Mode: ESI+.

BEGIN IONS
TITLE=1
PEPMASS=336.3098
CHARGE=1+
85.1017 16 C6H13+
89.0602 100
90.0634 6
97.1015 3
107.0705 6 C4H11O3+
133.0859 29
151.0964 67 C6H15O4+
152.0997 6
319.2838 19 C18H39O4+ (NH3 lost)
320.2868 5
END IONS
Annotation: [M+NH4]+ of C18H38O4; probably Triethylene Glycol Monododecyl Ether, CCCCCCCCCCCCOCCOCCOCCO or a near isomer. Confidence 0.72. It comes off at 335 s.
Structure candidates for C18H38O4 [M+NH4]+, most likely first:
- Triethylene Glycol Monododecyl Ether, CCCCCCCCCCCCOCCOCCOCCO 0.72
- 2-[2-[2-(10-methylundecoxy)ethoxy]ethoxy]ethanol, CC(C)CCCCCCCCCOCCOCCOCCO 0.06
- 2-[2-[2-(3-methylundecoxy)ethoxy]ethoxy]ethanol, CCCCCCCCC(C)CCOCCOCCOCCO 0.05
- 2-[2-[2-(9-methylundecoxy)ethoxy]ethoxy]ethanol, CCC(C)CCCCCCCCOCCOCCOCCO 0.04
- 2-[2-[2-(5-methylundecoxy)ethoxy]ethoxy]ethanol, CCCCCCC(C)CCCCOCCOCCOCCO 0.03
- none of these 0.10

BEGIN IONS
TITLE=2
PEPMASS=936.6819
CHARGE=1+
83.0861 4 C6H11+
85.1017 16 C6H13+
87.0446 17 C4H7O2+
89.0602 100 C4H9O2+
90.0634 4
97.1016 4 C7H13+
117.0912 12 C6H13O2+
131.0703 5 C6H11O3+
133.0859 52 C6H13O3+
134.0892 3
177.1120 17 C8H17O4+
221.1380 3
285.2781 4
END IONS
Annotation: Tentatively CCCCCCCCCCCCCCOCCOCCOCCOCCOCCOCCOCCOCCOCCOCCOCCOCCOCCOCCOCCOCCO or a related isomer (C46H94O17, [M+NH4]+). Confidence 0.52. It comes off at 341 s.
Structure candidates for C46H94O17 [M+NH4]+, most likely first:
- CCCCCCCCCCCCCCOCCOCCOCCOCCOCCOCCOCCOCCOCCOCCOCCOCCOCCOCCOCCOCCO 0.41
- none of these 0.59

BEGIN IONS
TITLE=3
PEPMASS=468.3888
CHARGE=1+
85.1017 19 C6H13+
87.0446 5 C4H7O2+
89.0602 100
90.0635 6
97.1016 4
117.0911 5 C6H13O2+
133.0860 54
134.0892 5
177.1120 17
239.1484 4
257.2473 6 C16H33O2+
283.1746 11 C12H27O7+
451.3629 14 C24H51O7+ (NH3 lost)
452.3664 5
END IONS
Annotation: Likely formula C24H50O7 ([M+NH4]+, ion C24H54NO7+). Likely class: Organooxygen compounds. Confidence 0.80. It comes off at 338 s.
Structure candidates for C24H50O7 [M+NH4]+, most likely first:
- Hexaethylene glycol monododecyl ether, CCCCCCCCCCCCOCCOCCOCCOCCOCCOCCO 0.38
- CCCCCCCCCCC(C)OCCOCCOCCOCCOCCOCCO (in silico) 0.05
- none of these 0.57

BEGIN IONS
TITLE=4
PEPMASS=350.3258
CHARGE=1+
85.1017 20 C6H13+
89.0602 90
90.0634 5
107.0706 6 C4H11O3+
133.0860 23
151.0964 100 C6H15O4+
152.0998 8
333.2999 11 C19H41O4+ (NH3 lost)
334.3031 3
335.2941 3
END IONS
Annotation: Tentatively 2-[2-(2-tridecoxyethoxy)ethoxy]ethanol, CCCCCCCCCCCCCOCCOCCOCCO or a related isomer (C19H40O4, [M+NH4]+). Confidence 0.56. It comes off at 338 s.
Structure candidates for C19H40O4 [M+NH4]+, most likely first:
- 2-[2-(2-tridecoxyethoxy)ethoxy]ethanol, CCCCCCCCCCCCCOCCOCCOCCO 0.56
- 2-[2-[2-(11-methyldodecoxy)ethoxy]ethoxy]ethanol, CC(C)CCCCCCCCCCOCCOCCOCCO 0.07
- none of these 0.37

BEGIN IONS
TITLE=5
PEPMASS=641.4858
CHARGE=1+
83.0861 3
85.1017 18 C6H13+
87.0446 10 C4H7O2+
89.0602 100 C4H9O2+
90.0635 5
93.0371 5
95.0163 3
95.0860 3
97.1016 3
117.0912 7 C6H13O2+
119.0525 7
133.0860 54 C6H13O3+
134.0892 4
147.0472 4
177.1120 14 C8H17O4+
255.2316 6 C16H31O2+
END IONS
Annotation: Best ion formula, uncertain: C33H69O11+. This scan alone may not settle the call. Confidence 0.55. It comes off at 336 s.

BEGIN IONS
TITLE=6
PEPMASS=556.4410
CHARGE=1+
85.1017 17 C6H13+
87.0446 6 C4H7O2+
89.0602 100 C4H9O2+
90.0634 5
97.1016 4 C7H13+
99.1172 3
111.1170 4
117.0912 7 C6H13O2+
133.0860 56 C6H13O3+
134.0893 4
177.1120 20 C8H17O4+
221.1381 4
257.2471 7 C16H33O2+
301.2731 4 C18H37O3+
371.2274 5 C16H35O9+
539.4148 9 C28H59O9+ (NH3 lost)
540.4196 4
END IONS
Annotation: Tentatively Octaethylene glycol monododecyl ether, CCCCCCCCCCCCOCCOCCOCCOCCOCCOCCOCCOCCO or a related isomer (C28H58O9, [M+NH4]+). Confidence 0.58. It comes off at 334 s.
Structure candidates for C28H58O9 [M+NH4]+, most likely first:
- Octaethylene glycol monododecyl ether, CCCCCCCCCCCCOCCOCCOCCOCCOCCOCCOCCOCCO 0.58
- none of these 0.42

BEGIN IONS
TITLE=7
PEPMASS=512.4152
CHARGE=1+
85.1017 16 C6H13+
87.0446 4
89.0602 100 C4H9O2+
90.0634 5
97.1016 4 C7H13+
111.1171 3
117.0912 5 C6H13O2+
133.0859 54 C6H13O3+
134.0894 4
177.1121 16 C8H17O4+
257.2472 6 C16H33O2+
301.2734 4
327.2010 7 C14H31O8+
495.3889 12 C26H55O8+ (NH3 lost)
496.3924 4
END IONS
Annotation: [M+NH4]+ of C26H54O8; probably Dodecylheptaglycol, CCCCCCCCCCCCOCCOCCOCCOCCOCCOCCOCCO or a near isomer. Confidence 0.70. It comes off at 332 s.
Structure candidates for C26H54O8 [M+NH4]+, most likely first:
- Dodecylheptaglycol, CCCCCCCCCCCCOCCOCCOCCOCCOCCOCCOCCO 0.70
- none of these 0.30

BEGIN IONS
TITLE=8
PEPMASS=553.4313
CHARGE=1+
85.1017 16 C6H13+
87.0445 6 C4H7O2+
89.0602 100 C4H9O2+
90.0634 4
117.0911 6 C6H13O2+
119.0525 3
133.0859 51 C6H13O3+
134.0892 4
177.1120 14 C8H17O4+
255.2315 17 C16H31O2+
327.2008 3
END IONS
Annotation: Likely formula C29H60O9 ([M+H]+, ion C29H61O9+). Likely class: Organooxygen compounds. Confidence 0.88. It comes off at 338 s.
Structure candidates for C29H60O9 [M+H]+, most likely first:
- CCCCCCCCCCCCCOCCOCCOCCOCCOCCOCCOCCOCCO 0.28
- none of these 0.72

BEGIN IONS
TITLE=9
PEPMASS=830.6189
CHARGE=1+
81.0704 13 C6H9+
87.0446 4
97.0651 7 C6H9O+
99.0808 45 C6H11O+
101.0964 14 C6H13O+
115.0756 36 C6H11O2+
117.0912 18 C6H13O2+
157.1223 100 C9H17O2+
158.1255 10
175.1329 7 C9H19O3+
215.1640 12 C12H23O3+
233.1740 4
END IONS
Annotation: Best ion formula, uncertain: C42H88NO14+. Confidence 0.63. It comes off at 337 s.
Structure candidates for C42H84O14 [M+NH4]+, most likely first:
- C=CCOCC(C)OCC(C)OCC(C)OCC(C)OCC(C)OCC(C)OCC(C)OCC(C)OCC(C)OCC(C)OCC(C)OCC(C)OCC(C)O (in silico) 0.15
- none of these 0.85

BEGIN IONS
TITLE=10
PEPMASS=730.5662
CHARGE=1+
85.1016 4
87.0445 5 C4H7O2+
89.0602 12 C4H9O2+
97.1015 4 C7H13+
99.0809 4
101.0964 12 C6H13O+
115.0756 5 C6H11O2+
115.1120 65 C7H15O+
116.1152 5
117.0912 43 C6H13O2+
133.0859 7 C6H13O3+
159.1377 3
173.1535 100 C10H21O2+
174.1570 11
175.1327 9 C9H19O3+
231.1952 12 C13H27O3+
233.1746 4
447.3459 4
END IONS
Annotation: Likely formula C37H76O12 ([M+NH4]+, ion C37H80NO12+). Confidence 0.90. It comes off at 340 s.
Structure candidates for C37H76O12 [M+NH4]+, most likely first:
- CCCCOCC(C)OCC(C)OCC(C)OCC(C)OCC(C)OCC(C)OCC(C)OCC(C)OCC(C)OCC(C)OCC(C)O 0.38
- CCCCOC(C)COC(C)COC(C)COC(C)COC(C)COC(C)COC(C)COC(C)COC(C)COC(C)COC(C)CO 0.13
- CCCCOCCCOCCCOCCCOCCCOCCCOCCCOCCCOCCCOCCCOCCCOCCCO 0.03
- none of these 0.46

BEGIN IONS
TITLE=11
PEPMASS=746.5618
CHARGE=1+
85.1017 18 C6H13+
87.0446 13 C4H7O2+
89.0602 100 C4H9O2+
90.0635 5
117.0912 9 C6H13O2+
131.0703 4 C6H11O3+
133.0860 60 C6H13O3+
134.0893 4
177.1120 21 C8H17O4+
183.2109 3
221.1382 5 C10H21O5+
271.2627 3
315.2888 3
746.5621 4 C37H80NO13+ precursor
END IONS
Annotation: Tentatively CCCCCCCCCCCCCOCCOCCOCCOCCOCCOCCOCCOCCOCCOCCOCCOCCO or a related isomer (C37H76O13, [M+NH4]+). Confidence 0.51. It comes off at 334 s.
Structure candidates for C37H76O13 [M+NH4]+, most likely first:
- CCCCCCCCCCCCCOCCOCCOCCOCCOCCOCCOCCOCCOCCOCCOCCOCCO 0.37
- CC(C)CCCCCCCCCCOCCOCCOCCOCCOCCOCCOCCOCCOCCOCCOCCOCCO 0.04
- none of these 0.59

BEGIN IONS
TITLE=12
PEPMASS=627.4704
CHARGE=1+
81.0704 3
83.0861 6 C6H11+
85.1017 34 C6H13+
87.0446 10 C4H7O2+
89.0602 100 C4H9O2+
90.0635 4
95.0861 4
97.1016 6 C7H13+
99.1172 4 C7H15+
107.0859 3
109.1014 3
117.0912 12 C6H13O2+
133.0859 50 C6H13O3+
134.0893 3
177.1120 14 C8H17O4+
221.1378 4
255.2317 4 C16H31O2+
257.2469 3
273.2420 4 C16H33O3+
325.1978 8
447.3469 3
END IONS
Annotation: Tentatively CCCCCCCCCCCCOCCOCCOCCOCCOCCOCCOCCOCCOCCOCCO or a related isomer (C32H66O11, [M+H]+). Confidence 0.55. It comes off at 332 s.
Structure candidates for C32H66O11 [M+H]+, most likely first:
- CCCCCCCCCCCCOCCOCCOCCOCCOCCOCCOCCOCCOCCOCCO 0.55
- none of these 0.45

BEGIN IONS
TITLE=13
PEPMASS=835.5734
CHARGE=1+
83.0861 1 C6H11+
85.1017 2 C6H13+
87.0446 1 C4H7O2+
89.0602 8 C4H9O2+
90.0644 1
117.0911 1 C6H13O2+
133.0860 4 C6H13O3+
177.1122 1 C8H17O4+
184.0734 1
793.5262 4 C39H78NaO14+ (C3H6 lost)
794.5321 2
835.5744 100 C42H84NaO14+ precursor
END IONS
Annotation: Likely formula C42H84O14 ([M+Na]+, ion C42H84NaO14+). Another ion of the same compound would help confirm this. Confidence 0.71. It comes off at 338 s.

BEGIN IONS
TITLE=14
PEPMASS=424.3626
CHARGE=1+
85.1017 17 C6H13+
89.0602 100
90.0635 5
97.1016 4
133.0859 54
134.0892 4
151.0964 4 C6H15O4+
152.9946 3
162.9790 3
177.1120 11
180.9895 16
181.9929 4
195.1225 3
239.1486 20 C10H23O6+
257.2469 4
407.3362 24 C22H47O6+ (NH3 lost)
408.3398 8
END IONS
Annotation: [M+NH4]+ of C22H46O6; probably Laureth-5, CCCCCCCCCCCCOCCOCCOCCOCCOCCO or a near isomer. Confidence 0.81. It comes off at 333 s.
Structure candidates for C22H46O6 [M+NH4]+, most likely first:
- Laureth-5, CCCCCCCCCCCCOCCOCCOCCOCCOCCO 0.81
- none of these 0.19

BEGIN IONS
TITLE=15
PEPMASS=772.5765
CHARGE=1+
81.0704 11 C6H9+
85.1016 7 C6H13+
87.0446 9 C4H7O2+
89.0602 31 C4H9O2+
97.0652 6 C6H9O+
99.0808 42 C6H11O+
100.0841 3
101.0965 12 C6H13O+
115.0756 35 C6H11O2+
117.0912 20 C6H13O2+
133.0859 18 C6H13O3+
157.1223 100 C9H17O2+
158.1258 9
175.1328 7 C9H19O3+
177.1120 4 C8H17O4+
215.1640 11 C12H23O3+
233.1740 3
447.3477 3
END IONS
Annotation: Best ion formula, uncertain: C39H82NO13+. Confidence 0.53. It comes off at 333 s.
Structure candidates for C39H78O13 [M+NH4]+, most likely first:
- C=CCOCC(C)OCC(C)OCC(C)OCC(C)OCC(C)OCC(C)OCC(C)OCC(C)OCC(C)OCC(C)OCC(C)OCC(C)O (in silico) 0.09
- C=CCOC(C)COC(C)COC(C)COC(C)COC(C)COC(C)COC(C)COC(C)COC(C)COC(C)COC(C)COC(C)CO (in silico) 0.04
- none of these 0.87

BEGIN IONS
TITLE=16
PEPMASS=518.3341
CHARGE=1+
85.1017 16 C6H13+
89.0602 100 C4H9O2+
90.0635 5
97.1015 4
115.0755 3
117.0912 5 C6H13O2+
133.0859 61 C6H13O3+
134.0893 4
151.0964 5 C6H15O4+
177.1120 13 C8H17O4+
195.1225 3
239.1487 29 C10H23O6+
240.1523 3
271.2630 7 C17H35O2+
315.2893 3
421.3520 80 C23H49O6+ (H3NO3S lost)
422.3554 25
423.3577 4
END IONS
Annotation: Tentatively CCCCCCCCCCCCCOCCOCCOCCOCCOCCOS(=O)(=O)O or a related isomer (C23H48O9S, [M+NH4]+). Confidence 0.70. It comes off at 337 s.
Structure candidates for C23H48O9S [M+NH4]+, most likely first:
- CCCCCCCCCCCCCOCCOCCOCCOCCOCCOS(=O)(=O)O 0.70
- none of these 0.30

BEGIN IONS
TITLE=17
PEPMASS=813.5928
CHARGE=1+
81.0704 13 C6H9+
87.0445 4
89.0602 5 C4H9O2+
97.0652 9 C6H9O+
99.0809 44 C6H11O+
101.0965 12 C6H13O+
115.0756 45 C6H11O2+
117.0912 21 C6H13O2+
133.0860 3
157.1223 100 C9H17O2+
158.1258 10
175.1326 7 C9H19O3+
215.1639 5 C12H23O3+
447.3468 4 C28H47O4+
END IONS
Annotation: Likely formula C42H84O14 ([M+H]+, ion C42H85O14+). Confidence 0.77. It comes off at 337 s.
Structure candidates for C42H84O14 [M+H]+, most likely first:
- C=CCOCC(C)OCC(C)OCC(C)OCC(C)OCC(C)OCC(C)OCC(C)OCC(C)OCC(C)OCC(C)OCC(C)OCC(C)OCC(C)O (in silico) 0.05
- C=CCOC(C)COC(C)COC(C)COC(C)COC(C)COC(C)COC(C)COC(C)COC(C)COC(C)COC(C)COC(C)COC(C)CO (in silico) 0.05
- none of these 0.90

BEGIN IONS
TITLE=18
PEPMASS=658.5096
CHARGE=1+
85.1017 18 C6H13+
87.0446 9 C4H7O2+
89.0602 100 C4H9O2+
90.0635 5
117.0912 8 C6H13O2+
133.0860 64 C6H13O3+
134.0893 5
177.1120 20 C8H17O4+
183.2106 3
221.1379 5 C10H21O5+
271.2627 4
459.2799 5 C20H43O11+
641.4833 4
END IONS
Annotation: Tentatively C13-Alcohol-10-ethoxylate, CCCCCCCCCCCCCOCCOCCOCCOCCOCCOCCOCCOCCOCCOCCO or a related isomer (C33H68O11, [M+NH4]+). Likely class: Organooxygen compounds. Confidence 0.52. It comes off at 335 s.
Structure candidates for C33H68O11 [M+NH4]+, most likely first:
- C13-Alcohol-10-ethoxylate, CCCCCCCCCCCCCOCCOCCOCCOCCOCCOCCOCCOCCOCCOCCO 0.38
- CC(C)CCCCCCCCCCOCCOCCOCCOCCOCCOCCOCCOCCOCCOCCO 0.04
- none of these 0.58

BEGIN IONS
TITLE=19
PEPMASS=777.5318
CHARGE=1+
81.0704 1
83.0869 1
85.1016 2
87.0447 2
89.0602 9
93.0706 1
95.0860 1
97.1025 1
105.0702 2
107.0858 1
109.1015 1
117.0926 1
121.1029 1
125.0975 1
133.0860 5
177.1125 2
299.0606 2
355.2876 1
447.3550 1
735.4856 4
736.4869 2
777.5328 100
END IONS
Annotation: Mass differences fit C3H6 to 735.4856. By mass alone: 133.0860 C6H13O3+, 109.1015 C8H13+, 107.0858 C8H11+, 105.0702 C8H9+, 95.0860 C7H11+, 93.0706 C7H9+, 89.0602 C4H9O2+, 87.0447 C4H7O2+, 85.1016 C6H13+, 81.0704 C6H9+. It comes off at 335 s.

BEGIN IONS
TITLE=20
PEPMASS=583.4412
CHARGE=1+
85.1017 18 C6H13+
87.0446 7 C4H7O2+
89.0602 100 C4H9O2+
90.0635 5
97.1016 4
117.0912 7 C6H13O2+
133.0860 49 C6H13O3+
134.0893 4
177.1120 13 C8H17O4+
257.2472 4
END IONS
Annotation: [M+H]+ of C30H62O10; probably Polidocanol, CCCCCCCCCCCCOCCOCCOCCOCCOCCOCCOCCOCCOCCO or a near isomer. Confidence 0.83. It comes off at 331 s.
Structure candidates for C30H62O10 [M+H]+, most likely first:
- Polidocanol, CCCCCCCCCCCCOCCOCCOCCOCCOCCOCCOCCOCCOCCO 0.83
- none of these 0.17

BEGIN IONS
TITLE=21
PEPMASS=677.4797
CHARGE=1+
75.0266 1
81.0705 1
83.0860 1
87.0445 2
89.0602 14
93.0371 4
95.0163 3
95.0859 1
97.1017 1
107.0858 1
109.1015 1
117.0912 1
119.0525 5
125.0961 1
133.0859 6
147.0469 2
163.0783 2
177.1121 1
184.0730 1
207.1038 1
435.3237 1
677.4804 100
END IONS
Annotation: By mass alone: 133.0859 C6H13O3+, 125.0961 C8H13O+, 117.0912 C6H13O2+, 109.1015 C8H13+, 107.0858 C8H11+, 97.1017 C7H13+, 95.0859 C7H11+, 89.0602 C4H9O2+, 87.0445 C4H7O2+, 83.0860 C6H11+, 81.0705 C6H9+. It comes off at 336 s.

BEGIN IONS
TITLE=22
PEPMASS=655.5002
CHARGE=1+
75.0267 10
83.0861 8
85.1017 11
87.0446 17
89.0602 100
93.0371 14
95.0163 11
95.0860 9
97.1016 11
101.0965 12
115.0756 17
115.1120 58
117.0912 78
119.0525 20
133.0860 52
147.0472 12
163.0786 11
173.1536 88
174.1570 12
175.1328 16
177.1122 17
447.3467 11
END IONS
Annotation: By mass alone: 173.1536 C10H21O2+, 133.0860 C6H13O3+, 117.0912 C6H13O2+, 115.1120 C7H15O+, 115.0756 C6H11O2+, 101.0965 C6H13O+, 97.1016 C7H13+, 95.0860 C7H11+, 89.0602 C4H9O2+, 87.0446 C4H7O2+, 85.1017 C6H13+, 83.0861 C6H11+. It comes off at 337 s.

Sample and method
Study organism: Bike
MS platform: Q Exactive
Study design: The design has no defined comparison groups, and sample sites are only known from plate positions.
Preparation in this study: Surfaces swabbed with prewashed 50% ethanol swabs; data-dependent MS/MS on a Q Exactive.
This injection: extract: 50% ethanol swab; setting: bike and helmet surfaces; material: swab of bike, helmet or lock surface
Dataset: Wide MS Course Human Habitat Group 1
